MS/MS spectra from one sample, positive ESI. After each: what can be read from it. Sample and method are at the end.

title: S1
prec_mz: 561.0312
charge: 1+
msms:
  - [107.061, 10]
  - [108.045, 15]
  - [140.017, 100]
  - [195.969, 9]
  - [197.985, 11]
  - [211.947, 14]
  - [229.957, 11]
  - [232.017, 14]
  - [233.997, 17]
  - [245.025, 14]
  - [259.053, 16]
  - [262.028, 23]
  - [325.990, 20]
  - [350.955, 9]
Low-mass fragments fit 108.045 C6H6NO+, 107.061 C6H7N2+. Observed at 2.2 min.

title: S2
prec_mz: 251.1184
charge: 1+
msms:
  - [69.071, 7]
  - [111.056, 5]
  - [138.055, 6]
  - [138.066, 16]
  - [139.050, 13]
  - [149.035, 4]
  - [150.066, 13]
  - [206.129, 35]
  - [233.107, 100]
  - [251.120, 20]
Losses from the precursor: H2O to 233.107. Observed at 2.2 min.

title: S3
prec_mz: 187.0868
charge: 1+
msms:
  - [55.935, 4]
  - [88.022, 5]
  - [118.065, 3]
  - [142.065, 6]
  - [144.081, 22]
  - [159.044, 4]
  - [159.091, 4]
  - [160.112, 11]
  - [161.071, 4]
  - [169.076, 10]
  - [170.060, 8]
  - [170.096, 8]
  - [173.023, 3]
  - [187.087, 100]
Best ion formula, uncertain: C11H11N2O+. (p = 0.82). Observed at 2.2 min.
Ranked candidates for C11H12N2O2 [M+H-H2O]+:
0.28 Tryptophan, NC(Cc1c[nH]c2ccccc12)C(=O)O
0.72 not listed
Annotated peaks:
187.087 = C11H11N2O+ (precursor)
170.060 = C11H8NO+
169.076 = C11H9N2+
161.071 = C9H9N2O+
159.091 = C10H11N2+
144.081 = C10H10N+
142.065 = C10H8N+
118.065 = C8H8N+

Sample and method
Species: Bacillus subtilis
Treatment: sulfamethoxazole
Title: ChemProp2-Xenobiotic Metabolism
Keywords: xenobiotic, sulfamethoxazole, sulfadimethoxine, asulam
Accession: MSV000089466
